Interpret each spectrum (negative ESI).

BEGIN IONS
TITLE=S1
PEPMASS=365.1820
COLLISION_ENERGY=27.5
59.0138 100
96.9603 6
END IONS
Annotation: Tentative composition C16H29O9-.
Peaks: 59.0138: C2H3O2-

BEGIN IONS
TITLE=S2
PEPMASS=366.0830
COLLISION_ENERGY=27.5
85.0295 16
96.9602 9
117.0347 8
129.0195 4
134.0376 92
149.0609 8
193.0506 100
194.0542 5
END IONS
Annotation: Candidate ion formulas, none certain: C16H16NO9- (score 0.89, explains 87%). If right, neutral C16H17NO9, [M-H]-. Assuming C16H16NO9-: assigned ions: 193.0506 C10H9O4-, 149.0609 C9H9O2-, 129.0195 C5H5O4-, 117.0347 C8H5O-, 85.0295 C4H5O2-. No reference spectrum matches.

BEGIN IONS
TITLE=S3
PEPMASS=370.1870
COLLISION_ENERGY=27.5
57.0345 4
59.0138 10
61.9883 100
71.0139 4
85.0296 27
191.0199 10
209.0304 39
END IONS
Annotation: Low-mass fragments fit 85.0296 C4H5O2-, 59.0138 C2H3O2-. No confident formula. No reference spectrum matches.

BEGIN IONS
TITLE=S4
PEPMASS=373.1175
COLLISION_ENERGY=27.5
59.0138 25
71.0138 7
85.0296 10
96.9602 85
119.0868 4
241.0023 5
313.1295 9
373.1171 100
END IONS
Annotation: Low-mass fragments fit 85.0296 C4H5O2-, 71.0138 C3H3O2-, 59.0138 C2H3O2-. Candidate ion formulas, none certain: C13H25O10S- (score 0.14, explains 82%); C14H21N4O6S- (score 0.08, explains 86%). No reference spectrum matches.

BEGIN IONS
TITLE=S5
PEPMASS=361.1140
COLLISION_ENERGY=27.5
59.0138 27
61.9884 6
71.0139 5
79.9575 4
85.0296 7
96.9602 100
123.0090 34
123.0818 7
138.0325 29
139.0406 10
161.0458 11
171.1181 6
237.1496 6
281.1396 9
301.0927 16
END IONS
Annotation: Neutral losses: C2H4O2 to 301.0927. Low-mass fragments fit 161.0458 C6H9O5-, 139.0406 C7H7O3-, 123.0818 C8H11O-, 85.0296 C4H5O2-, 71.0139 C3H3O2-, 59.0138 C2H3O2-. No confident formula. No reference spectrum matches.

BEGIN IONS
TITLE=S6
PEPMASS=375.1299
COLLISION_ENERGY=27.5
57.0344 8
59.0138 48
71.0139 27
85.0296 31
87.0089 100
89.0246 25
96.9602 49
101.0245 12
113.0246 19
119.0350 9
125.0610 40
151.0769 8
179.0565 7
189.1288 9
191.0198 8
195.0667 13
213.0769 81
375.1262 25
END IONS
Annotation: Likely Mussaenosidic acid, CC1(O)CCC2C(C(=O)O)=COC(OC3OC(CO)C(O)C(O)C3O)C21 or a close isomer (C16H24O10, [M-H]-).
Peaks: 57.0344: C3H5O- | 59.0138: C2H3O2- | 71.0139: C3H3O2- | 85.0296: C4H5O2- | 87.0089: C3H3O3- | 89.0246: C3H5O3- | 101.0245: C4H5O3- | 113.0246: C5H5O3- | 119.0350: C4H7O4- | 125.0610: C7H9O2- | 151.0769: C9H11O2- | 179.0565: C6H11O6- (loss of C10H12O4) | 189.1288: C13H17O- (loss of C3H6O9) | 191.0198: C6H7O7- (loss of C10H16O3) | 195.0667: C10H11O4- (loss of C6H12O6) | 213.0769: C10H13O5- (loss of C6H10O5) | 375.1262: C16H23O10- precursor
Structure candidates for C16H24O10 [M-H]-, most likely first: loganic acid, CC1C(O)CC2C(C(=O)O)=COC(OC3OC(CO)C(O)C(O)C3O)C21: 0.17 | Mussaenosidic acid, CC1(O)CCC2C(C(=O)O)=COC(OC3OC(CO)C(O)C(O)C3O)C21: 0.04 | something else: 0.79

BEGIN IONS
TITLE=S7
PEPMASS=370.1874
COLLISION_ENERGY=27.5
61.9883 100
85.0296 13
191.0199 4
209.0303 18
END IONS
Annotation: Low-mass fragments fit 85.0296 C4H5O2-. Candidate ion formulas, none certain: C18H28NO7- (score 0.42, explains 85%). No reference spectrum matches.

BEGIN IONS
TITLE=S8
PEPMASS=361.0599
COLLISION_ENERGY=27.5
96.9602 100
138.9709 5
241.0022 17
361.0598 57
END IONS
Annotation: Tentative composition C14H17O9S-.
Peaks: 96.9602: HO4S- | 138.9709: C2H3O5S- | 241.0022: C6H9O8S- (loss of C8H8O) | 361.0598: C14H17O9S- precursor

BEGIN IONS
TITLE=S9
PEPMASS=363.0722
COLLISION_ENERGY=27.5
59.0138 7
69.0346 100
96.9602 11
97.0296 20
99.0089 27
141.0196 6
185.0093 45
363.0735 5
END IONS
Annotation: C17H15O9-; most likely C17H16O9 as [M-H]-. No structure assigned.
Peaks: 59.0138: C2H3O2- | 69.0346: C4H5O- | 97.0296: C5H5O2- | 99.0089: C4H3O3- | 141.0196: C6H5O4- | 185.0093: C7H5O6- (loss of C10H10O3) | 363.0735: C17H15O9- precursor

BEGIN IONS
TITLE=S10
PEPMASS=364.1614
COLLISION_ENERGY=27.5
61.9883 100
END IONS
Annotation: Candidate ion formulas, none certain: C15H26NO9- (score 0.63, explains 80%); C16H30NO4S2- (score 0.35, explains 90%). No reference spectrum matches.

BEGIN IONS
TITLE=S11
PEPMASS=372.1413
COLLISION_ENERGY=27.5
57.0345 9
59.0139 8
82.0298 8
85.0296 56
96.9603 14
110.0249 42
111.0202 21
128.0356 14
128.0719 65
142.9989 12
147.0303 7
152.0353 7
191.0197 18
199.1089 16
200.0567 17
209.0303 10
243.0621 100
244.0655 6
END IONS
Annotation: Low-mass fragments fit 147.0303 C5H7O5-, 142.9989 C5H3O5-, 128.0719 C6H10NO2-, 128.0356 C5H6NO3-, 111.0202 C4H3N2O2-, 110.0249 C5H4NO2-, 85.0296 C4H5O2-, 82.0298 C4H4NO-, 59.0139 C2H3O2-, 57.0345 C3H5O-. Candidate ion formulas, none certain: C15H22N3O8- (score 0.24, explains 90%). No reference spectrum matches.

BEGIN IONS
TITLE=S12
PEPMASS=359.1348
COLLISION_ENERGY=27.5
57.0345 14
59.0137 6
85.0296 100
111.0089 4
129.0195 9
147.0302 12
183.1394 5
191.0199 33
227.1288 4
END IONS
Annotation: Tentative composition C16H23O9-.
Peaks: 57.0345: C3H5O- | 59.0137: C2H3O2- | 85.0296: C4H5O2- | 111.0089: C5H3O3- | 129.0195: C5H5O4- | 147.0302: C5H7O5- | 183.1394: C11H19O2- (loss of C5H4O7) | 191.0199: C6H7O7- (loss of C10H16O2) | 227.1288: C12H19O4- (loss of C4H4O5)

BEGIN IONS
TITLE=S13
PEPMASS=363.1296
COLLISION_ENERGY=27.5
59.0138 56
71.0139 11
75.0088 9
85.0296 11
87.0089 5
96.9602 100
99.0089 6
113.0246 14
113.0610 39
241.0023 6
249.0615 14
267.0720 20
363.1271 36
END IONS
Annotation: C15H23O10-; most likely C15H24O10 as [M-H]-. No structure assigned.
Peaks: 59.0138: C2H3O2- | 71.0139: C3H3O2- | 75.0088: C2H3O3- | 85.0296: C4H5O2- | 87.0089: C3H3O3- | 99.0089: C4H3O3- | 113.0246: C5H5O3- | 113.0610: C6H9O2- | 249.0615: C9H13O8- (loss of C6H10O2) | 267.0720: C9H15O9- (loss of C6H8O) | 363.1271: C15H23O10- precursor

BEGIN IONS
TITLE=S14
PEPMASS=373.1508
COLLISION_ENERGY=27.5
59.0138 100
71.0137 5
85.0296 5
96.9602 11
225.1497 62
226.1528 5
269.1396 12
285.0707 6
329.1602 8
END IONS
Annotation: C17H25O9-; most likely C17H26O9 as [M-H]-. No structure assigned.
Peaks: 59.0138: C2H3O2- | 71.0137: C3H3O2- | 85.0296: C4H5O2- | 225.1497: C13H21O3- (loss of C4H4O6) | 269.1396: C14H21O5- (loss of C3H4O4) | 329.1602: C16H25O7- (loss of CO2)

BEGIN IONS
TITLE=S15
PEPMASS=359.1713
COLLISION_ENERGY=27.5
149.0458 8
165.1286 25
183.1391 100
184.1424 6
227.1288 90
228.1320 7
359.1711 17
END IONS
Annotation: C17H27O8-; most likely C17H28O8 as [M-H]-. No structure assigned.
Peaks: 149.0458: C5H9O5- | 165.1286: C11H17O- (loss of C6H10O7) | 183.1391: C11H19O2- (loss of C6H8O6) | 227.1288: C12H19O4- (loss of C5H8O4) | 359.1711: C17H27O8- precursor

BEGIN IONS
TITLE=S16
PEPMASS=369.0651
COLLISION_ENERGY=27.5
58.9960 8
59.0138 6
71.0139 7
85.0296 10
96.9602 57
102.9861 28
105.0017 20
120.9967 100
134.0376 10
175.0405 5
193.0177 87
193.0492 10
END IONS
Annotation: Low-mass fragments fit 85.0296 C4H5O2-, 71.0139 C3H3O2-, 59.0138 C2H3O2-. Candidate ion formulas, none certain: C16H17O8S- (score 0.27, explains 93%). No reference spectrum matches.

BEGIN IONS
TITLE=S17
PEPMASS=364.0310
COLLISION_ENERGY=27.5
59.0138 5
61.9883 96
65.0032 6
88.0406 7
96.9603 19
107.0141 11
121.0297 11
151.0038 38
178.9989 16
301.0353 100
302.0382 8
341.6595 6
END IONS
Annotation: Candidate ion formulas, none certain: C15H10NO10- (score 0.86, explains 76%). Assuming C15H10NO10-: fragment formulas: 121.0297 C7H5O2-, 65.0032 C4HO-, 59.0138 C2H3O2-. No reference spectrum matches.

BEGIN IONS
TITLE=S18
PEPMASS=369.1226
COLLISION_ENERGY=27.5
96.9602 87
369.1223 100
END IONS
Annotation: Candidate ion formulas, none certain: C14H25O9S- (score 0.51, explains 100%). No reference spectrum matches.

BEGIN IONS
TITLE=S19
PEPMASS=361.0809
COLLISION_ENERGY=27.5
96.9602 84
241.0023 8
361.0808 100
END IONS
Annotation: Candidate ion formulas, none certain: C11H21O11S- (score 0.09, explains 86%). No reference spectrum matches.

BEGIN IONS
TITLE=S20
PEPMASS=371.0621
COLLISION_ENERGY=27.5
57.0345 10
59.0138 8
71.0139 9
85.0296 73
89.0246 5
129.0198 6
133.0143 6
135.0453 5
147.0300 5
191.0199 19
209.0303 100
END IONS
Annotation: [M-H]- of C15H16O11; best candidate, uncertain: 2-O-caffeoylglucaric acid, O=C(C=Cc1ccc(O)c(O)c1)OC(C(=O)O)C(O)C(O)C(O)C(=O)O. Class: Organooxygen compounds.
Peaks: 57.0345: C3H5O- | 59.0138: C2H3O2- | 71.0139: C3H3O2- | 85.0296: C4H5O2- | 89.0246: C3H5O3- | 129.0198: C5H5O4- | 133.0143: C4H5O5- | 135.0453: C8H7O2- | 147.0300: C5H7O5- | 191.0199: C6H7O7- (loss of C9H8O4) | 209.0303: C6H9O8- (loss of C9H6O3)
Structure candidates for C15H16O11 [M-H]-, most likely first: 2-O-caffeoylglucaric acid, O=C(C=Cc1ccc(O)c(O)c1)OC(C(=O)O)C(O)C(O)C(O)C(=O)O: 0.66 | O=C(C=Cc1ccc(O)c(O)c1)OC(=O)C(O)C(O)C(O)C(O)C(=O)O: 0.07 | something else: 0.27

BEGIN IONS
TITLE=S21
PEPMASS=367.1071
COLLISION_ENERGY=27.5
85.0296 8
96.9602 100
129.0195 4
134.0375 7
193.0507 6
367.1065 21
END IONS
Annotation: C14H23O9S-; most likely C14H24O9S as [M-H]-. No structure assigned.
Peaks: 85.0296: C4H5O2- | 96.9602: HO4S- | 129.0195: C5H5O4- | 193.0507: C10H9O4- (loss of C4H14O5S) | 367.1065: C14H23O9S- precursor

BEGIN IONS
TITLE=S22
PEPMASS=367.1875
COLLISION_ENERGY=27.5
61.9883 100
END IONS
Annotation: Tentative composition C18H27N2O6-.

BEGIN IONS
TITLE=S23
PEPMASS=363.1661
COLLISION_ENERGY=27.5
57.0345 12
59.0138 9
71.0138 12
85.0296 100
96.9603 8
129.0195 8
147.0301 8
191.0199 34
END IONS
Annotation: Tentative composition C16H27O9-.
Peaks: 57.0345: C3H5O- | 59.0138: C2H3O2- | 71.0138: C3H3O2- | 85.0296: C4H5O2- | 129.0195: C5H5O4- | 147.0301: C5H7O5- | 191.0199: C6H7O7- (loss of C10H20O2)

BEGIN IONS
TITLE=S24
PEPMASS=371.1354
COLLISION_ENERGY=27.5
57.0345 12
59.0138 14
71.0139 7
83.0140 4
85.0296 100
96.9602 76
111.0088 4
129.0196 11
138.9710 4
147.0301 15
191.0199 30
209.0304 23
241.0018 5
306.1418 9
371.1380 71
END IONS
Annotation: Low-mass fragments fit 147.0301 C5H7O5-, 129.0196 C5H5O4-, 85.0296 C4H5O2-, 71.0139 C3H3O2-, 59.0138 C2H3O2-, 57.0345 C3H5O-. No confident formula. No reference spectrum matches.

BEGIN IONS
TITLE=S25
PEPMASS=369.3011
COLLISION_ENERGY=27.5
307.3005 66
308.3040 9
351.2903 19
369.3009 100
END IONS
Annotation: Likely Docosanedioate, O=C(O)CCCCCCCCCCCCCCCCCCCCC(=O)O or a close isomer (C22H42O4, [M-H]-). Class: Fatty Acyls.
Peaks: 307.3005: C21H39O- (loss of CH2O3) | 351.2903: C22H39O3- (loss of H2O) | 369.3009: C22H41O4- precursor
Structure candidates for C22H42O4 [M-H]-, most likely first: Docosanedioate, O=C(O)CCCCCCCCCCCCCCCCCCCCC(=O)O: 0.75 | something else: 0.25

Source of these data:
Source given for the study: Pithecellobium dulce
Mass spectrometer: Q Exactive
Data set: Reference metabolome of Pithecellobium dulce, several tissues, redundant spectra removed
